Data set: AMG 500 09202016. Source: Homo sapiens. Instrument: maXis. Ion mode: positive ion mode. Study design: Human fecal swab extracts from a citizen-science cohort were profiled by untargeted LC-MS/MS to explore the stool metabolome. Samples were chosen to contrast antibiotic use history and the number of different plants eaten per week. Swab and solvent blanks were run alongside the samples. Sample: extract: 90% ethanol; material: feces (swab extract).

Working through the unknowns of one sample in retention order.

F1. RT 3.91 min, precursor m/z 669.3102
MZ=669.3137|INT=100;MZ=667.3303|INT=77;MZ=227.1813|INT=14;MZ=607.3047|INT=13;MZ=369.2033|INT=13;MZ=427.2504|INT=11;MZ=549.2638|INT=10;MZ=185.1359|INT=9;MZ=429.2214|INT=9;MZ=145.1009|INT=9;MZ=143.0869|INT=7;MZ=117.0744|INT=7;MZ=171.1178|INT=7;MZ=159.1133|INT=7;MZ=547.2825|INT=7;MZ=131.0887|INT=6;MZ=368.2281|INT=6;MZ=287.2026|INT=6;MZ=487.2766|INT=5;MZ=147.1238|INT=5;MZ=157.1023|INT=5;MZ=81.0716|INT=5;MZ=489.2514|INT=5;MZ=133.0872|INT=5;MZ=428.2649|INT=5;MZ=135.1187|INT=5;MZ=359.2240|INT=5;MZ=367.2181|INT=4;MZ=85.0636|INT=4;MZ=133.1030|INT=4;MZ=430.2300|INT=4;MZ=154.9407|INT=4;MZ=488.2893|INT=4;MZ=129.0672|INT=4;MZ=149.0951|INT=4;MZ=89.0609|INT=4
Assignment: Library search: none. No formula scored well. Small ions: 147.1238 C5H15N4O+, 145.1009 C11H13+.

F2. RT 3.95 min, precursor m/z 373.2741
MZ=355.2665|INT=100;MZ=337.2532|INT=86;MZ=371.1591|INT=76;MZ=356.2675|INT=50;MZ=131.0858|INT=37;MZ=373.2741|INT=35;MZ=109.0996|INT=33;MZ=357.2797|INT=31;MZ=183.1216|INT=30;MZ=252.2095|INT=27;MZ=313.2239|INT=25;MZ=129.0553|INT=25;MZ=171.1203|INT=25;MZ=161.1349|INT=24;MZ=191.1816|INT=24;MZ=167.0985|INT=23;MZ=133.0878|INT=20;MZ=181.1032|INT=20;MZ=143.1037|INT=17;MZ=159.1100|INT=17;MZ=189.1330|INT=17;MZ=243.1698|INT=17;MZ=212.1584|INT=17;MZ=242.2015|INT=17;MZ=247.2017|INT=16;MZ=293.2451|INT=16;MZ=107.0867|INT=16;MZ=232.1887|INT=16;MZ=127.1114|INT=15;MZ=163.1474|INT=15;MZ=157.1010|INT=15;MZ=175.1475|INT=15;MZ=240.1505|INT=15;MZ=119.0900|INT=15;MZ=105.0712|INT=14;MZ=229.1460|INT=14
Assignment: The ion is C24H37O3+.

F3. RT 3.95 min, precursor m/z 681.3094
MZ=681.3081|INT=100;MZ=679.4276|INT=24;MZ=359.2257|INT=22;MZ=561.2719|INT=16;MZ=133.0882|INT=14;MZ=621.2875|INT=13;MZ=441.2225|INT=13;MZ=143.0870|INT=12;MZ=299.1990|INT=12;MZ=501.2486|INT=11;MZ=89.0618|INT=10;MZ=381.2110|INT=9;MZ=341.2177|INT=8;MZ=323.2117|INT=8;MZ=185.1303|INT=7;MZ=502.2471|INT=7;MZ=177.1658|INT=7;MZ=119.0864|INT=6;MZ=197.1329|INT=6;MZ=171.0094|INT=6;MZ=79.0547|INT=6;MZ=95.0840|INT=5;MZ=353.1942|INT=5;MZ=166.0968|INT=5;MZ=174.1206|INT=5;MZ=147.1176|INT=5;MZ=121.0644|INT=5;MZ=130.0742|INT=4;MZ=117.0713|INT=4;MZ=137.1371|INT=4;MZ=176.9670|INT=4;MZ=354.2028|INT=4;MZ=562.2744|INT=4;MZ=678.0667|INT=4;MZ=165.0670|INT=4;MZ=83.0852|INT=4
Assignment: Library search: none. No formula scored well. Losses from the precursor: C2H4O2 to 621.2875, C6H12O6 to 501.2486. Small ions: 166.0968 C8H12N3O+, 147.1176 C11H15+, 119.0864 C9H11+, 83.0852 C6H11+, 79.0547 C6H7+.

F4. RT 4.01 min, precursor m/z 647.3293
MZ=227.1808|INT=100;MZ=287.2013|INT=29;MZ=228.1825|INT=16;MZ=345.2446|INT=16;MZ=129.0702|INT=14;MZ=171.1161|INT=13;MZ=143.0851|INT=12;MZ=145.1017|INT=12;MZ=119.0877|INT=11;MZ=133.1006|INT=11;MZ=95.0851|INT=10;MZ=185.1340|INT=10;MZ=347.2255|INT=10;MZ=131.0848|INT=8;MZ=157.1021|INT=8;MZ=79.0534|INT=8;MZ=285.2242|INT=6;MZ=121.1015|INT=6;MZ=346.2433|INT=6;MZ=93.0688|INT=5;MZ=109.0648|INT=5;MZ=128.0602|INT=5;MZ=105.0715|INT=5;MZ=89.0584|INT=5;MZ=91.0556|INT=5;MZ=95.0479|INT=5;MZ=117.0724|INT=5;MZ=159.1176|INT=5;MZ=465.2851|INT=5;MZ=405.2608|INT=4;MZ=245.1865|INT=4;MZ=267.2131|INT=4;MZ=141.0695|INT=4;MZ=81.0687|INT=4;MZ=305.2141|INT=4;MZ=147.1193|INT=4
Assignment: Ion formula probably C31H51O14+. This ion alone may not settle the call.

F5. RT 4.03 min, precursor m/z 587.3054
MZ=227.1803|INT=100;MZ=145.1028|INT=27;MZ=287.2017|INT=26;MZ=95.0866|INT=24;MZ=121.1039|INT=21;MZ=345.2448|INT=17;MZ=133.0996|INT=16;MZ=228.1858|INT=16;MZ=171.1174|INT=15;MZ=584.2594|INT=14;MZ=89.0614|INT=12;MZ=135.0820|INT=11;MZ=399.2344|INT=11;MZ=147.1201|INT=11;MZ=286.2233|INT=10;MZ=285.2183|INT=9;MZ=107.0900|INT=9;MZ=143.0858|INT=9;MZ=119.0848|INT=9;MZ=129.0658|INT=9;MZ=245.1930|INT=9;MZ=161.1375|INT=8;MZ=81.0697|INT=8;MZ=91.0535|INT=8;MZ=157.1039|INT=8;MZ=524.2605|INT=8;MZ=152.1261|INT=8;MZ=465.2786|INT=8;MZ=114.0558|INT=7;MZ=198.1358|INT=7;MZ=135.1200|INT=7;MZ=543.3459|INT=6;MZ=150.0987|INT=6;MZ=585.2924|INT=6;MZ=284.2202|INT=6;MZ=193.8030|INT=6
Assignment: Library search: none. No formula scored well. Small ions: 171.1174 C13H15+, 143.0858 C11H11+, 119.0848 C9H11+, 114.0558 C5H8NO2+, 91.0535 C7H7+, 81.0697 C6H9+.

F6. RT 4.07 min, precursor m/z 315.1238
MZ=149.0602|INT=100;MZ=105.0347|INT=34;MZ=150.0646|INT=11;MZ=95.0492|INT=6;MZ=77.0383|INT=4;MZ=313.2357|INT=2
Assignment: [M+H]+ of C18H18O5; best candidate, uncertain: Diethylene glycol dibenzoate, O=C(OCCOCCOC(=O)c1ccccc1)c1ccccc1. This scan alone may not settle the call. Confidence 0.64.
Assigned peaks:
95.0492: C6H7O+
149.0602: C9H9O2+
Structure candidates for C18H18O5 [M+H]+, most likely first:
Diethylene glycol dibenzoate, O=C(OCCOCCOC(=O)c1ccccc1)c1ccccc1, p=0.64
something else, p=0.36

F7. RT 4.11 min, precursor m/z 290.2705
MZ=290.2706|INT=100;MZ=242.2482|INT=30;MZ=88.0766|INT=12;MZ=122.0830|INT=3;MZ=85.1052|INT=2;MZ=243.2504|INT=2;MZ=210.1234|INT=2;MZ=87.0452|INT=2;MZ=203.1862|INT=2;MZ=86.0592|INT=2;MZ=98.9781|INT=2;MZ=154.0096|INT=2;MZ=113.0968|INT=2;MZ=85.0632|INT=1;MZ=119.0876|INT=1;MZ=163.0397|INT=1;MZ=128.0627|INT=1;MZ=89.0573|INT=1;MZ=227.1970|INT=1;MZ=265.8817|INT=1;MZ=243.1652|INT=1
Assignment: Ion formula probably C16H36NO3+. This scan alone may not settle the call. Confidence 0.84.
Assigned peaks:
86.0592: C4H8NO+
88.0766: C4H10NO+
113.0968: C7H13O+
242.2482: C15H32NO+ (loss of CH4O2)
290.2706: C16H36NO3+ (precursor)
Structure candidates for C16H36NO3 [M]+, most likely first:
dodecyl-hydroxy-bis(2-hydroxyethyl)azanium, CCCCCCCCCCCC[N+](O)(CCO)CCO, p=0.30
something else, p=0.70

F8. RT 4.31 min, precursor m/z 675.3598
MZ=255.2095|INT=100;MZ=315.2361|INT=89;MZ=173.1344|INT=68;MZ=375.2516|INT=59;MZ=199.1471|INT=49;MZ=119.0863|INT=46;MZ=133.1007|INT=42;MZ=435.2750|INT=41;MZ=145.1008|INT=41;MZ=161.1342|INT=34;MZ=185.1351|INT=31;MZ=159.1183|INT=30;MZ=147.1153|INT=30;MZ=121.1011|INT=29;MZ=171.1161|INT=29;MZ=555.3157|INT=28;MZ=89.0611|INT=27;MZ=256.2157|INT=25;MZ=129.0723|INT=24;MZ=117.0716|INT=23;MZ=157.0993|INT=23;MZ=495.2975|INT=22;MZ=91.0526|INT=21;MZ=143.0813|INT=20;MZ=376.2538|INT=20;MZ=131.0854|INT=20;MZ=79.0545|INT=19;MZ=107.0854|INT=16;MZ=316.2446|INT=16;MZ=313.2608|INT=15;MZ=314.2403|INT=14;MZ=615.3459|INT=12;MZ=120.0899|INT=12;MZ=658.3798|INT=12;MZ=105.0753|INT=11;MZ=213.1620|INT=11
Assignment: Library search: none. No formula scored well. Losses from the precursor: C6H12O6 to 495.2975. Small ions: 171.1161 C13H15+, 145.1008 C11H13+, 133.1007 C10H13+, 131.0854 C10H11+, 121.1011 C9H13+, 119.0863 C9H11+, 107.0854 C8H11+, 79.0545 C6H7+.

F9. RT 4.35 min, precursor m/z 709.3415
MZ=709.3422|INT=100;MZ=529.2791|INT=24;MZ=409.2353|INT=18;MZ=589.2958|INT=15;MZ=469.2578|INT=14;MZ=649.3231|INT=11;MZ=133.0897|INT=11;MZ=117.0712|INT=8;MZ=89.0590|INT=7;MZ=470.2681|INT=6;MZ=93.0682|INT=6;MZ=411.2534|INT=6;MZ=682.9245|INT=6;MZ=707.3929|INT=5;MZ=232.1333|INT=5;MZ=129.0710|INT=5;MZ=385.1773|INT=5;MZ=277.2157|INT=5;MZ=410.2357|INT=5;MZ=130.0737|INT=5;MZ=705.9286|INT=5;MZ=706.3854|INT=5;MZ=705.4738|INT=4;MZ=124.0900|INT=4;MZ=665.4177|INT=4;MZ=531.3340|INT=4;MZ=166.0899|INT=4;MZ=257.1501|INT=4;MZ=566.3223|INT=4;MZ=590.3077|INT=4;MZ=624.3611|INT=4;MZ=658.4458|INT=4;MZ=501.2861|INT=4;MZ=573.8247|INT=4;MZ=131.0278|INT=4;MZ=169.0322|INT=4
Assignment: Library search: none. No formula scored well. Losses from the precursor: C6H12O6 to 529.2791. Small ions: 89.0590 C4H9O2+. Commonly read as 89.0590 (polyethylene glycol unit), though other structures fit.

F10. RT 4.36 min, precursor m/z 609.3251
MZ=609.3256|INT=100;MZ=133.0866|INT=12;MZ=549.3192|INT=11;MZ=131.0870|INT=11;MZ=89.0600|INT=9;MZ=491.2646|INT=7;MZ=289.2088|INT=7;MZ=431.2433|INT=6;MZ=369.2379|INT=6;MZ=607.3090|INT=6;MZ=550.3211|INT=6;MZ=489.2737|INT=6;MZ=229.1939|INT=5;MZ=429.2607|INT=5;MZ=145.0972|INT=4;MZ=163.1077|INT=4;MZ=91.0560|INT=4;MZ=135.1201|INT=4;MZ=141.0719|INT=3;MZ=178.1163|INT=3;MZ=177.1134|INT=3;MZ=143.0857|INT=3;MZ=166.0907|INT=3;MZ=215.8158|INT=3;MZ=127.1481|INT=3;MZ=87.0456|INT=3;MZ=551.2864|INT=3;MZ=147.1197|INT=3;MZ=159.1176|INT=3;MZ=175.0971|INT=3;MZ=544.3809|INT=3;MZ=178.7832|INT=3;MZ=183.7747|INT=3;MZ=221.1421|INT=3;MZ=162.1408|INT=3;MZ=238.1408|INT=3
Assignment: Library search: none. No formula scored well. Losses from the precursor: C6H12O6 to 429.2607. Small ions: 159.1176 C12H15+, 143.0857 C11H11+, 133.0866 C6H13O3+, 127.1481 C9H19+, 89.0600 C4H9O2+. Commonly read as 133.0866 (polyethylene glycol unit), 89.0600 (polyethylene glycol unit), though other structures fit.

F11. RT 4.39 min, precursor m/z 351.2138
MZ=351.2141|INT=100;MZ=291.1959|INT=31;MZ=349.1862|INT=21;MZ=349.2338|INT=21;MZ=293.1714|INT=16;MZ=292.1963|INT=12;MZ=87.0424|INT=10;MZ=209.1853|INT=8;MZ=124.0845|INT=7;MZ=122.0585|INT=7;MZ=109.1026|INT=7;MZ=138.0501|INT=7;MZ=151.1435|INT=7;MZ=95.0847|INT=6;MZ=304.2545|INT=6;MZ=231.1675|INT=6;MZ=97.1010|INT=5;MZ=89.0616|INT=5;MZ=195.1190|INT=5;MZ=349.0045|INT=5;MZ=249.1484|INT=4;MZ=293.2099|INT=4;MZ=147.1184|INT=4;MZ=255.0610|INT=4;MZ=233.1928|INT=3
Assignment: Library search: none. No formula scored well. Small ions: 97.1010 C7H13+, 95.0847 C7H11+.

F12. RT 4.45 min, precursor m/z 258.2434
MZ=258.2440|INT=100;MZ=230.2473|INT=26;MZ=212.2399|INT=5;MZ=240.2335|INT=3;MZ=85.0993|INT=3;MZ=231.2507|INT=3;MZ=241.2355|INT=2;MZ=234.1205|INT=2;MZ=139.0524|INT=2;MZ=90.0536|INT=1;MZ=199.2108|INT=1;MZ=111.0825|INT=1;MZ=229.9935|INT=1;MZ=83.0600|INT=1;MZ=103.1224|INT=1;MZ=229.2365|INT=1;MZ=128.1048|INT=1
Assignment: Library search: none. Candidate ion formulas, none certain: C15H32NO2+ (score 0.47, explains 28%). Losses from the precursor: H2O to 240.2335, CO to 230.2473.

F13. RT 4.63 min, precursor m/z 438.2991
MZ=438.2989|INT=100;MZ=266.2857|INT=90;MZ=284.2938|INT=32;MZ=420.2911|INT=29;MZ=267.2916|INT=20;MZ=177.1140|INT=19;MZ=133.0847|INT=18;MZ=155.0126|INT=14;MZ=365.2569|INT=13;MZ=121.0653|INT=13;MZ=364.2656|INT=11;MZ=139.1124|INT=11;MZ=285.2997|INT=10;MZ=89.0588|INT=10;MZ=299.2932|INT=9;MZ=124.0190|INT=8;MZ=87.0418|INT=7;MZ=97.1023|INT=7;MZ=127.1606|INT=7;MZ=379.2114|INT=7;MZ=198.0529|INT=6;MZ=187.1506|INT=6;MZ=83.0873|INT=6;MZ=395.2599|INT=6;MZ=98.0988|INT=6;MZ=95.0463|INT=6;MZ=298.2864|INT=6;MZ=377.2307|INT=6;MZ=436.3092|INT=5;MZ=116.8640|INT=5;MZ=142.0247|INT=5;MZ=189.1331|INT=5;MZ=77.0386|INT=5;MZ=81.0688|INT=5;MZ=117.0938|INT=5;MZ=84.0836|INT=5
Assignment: Ion formula probably C21H45NO6P+.

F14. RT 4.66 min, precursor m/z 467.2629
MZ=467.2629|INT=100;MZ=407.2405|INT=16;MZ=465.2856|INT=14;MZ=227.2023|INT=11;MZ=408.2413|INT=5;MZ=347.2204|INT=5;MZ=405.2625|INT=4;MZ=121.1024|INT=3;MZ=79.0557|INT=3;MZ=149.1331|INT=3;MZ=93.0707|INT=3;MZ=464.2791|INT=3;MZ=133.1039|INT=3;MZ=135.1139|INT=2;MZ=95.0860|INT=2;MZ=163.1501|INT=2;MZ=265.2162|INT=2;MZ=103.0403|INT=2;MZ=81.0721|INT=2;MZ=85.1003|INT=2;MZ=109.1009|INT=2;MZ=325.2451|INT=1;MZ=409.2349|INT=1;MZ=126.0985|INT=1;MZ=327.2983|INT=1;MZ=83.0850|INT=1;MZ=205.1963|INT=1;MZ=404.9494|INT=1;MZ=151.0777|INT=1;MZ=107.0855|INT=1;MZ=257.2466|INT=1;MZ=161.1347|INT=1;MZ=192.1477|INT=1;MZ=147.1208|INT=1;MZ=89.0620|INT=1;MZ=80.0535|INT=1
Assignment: The ion is C23H40NaO8+. This scan alone may not settle the call.

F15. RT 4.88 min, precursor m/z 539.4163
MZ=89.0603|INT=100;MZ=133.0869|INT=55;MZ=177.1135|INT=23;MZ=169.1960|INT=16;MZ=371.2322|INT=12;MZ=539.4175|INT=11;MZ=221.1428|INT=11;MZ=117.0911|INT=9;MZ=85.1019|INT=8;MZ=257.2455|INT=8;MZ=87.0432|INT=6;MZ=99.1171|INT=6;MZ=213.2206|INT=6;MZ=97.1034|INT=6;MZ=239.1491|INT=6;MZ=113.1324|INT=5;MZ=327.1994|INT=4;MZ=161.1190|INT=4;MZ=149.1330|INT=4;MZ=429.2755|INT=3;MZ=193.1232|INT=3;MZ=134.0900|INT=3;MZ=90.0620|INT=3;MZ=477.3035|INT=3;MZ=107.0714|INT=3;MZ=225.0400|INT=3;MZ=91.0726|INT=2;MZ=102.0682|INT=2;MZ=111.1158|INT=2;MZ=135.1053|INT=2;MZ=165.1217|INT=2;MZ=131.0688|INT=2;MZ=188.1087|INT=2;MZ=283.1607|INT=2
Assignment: C28H59O9+; most likely C28H58O9 as [M+H]+. No structure assigned.
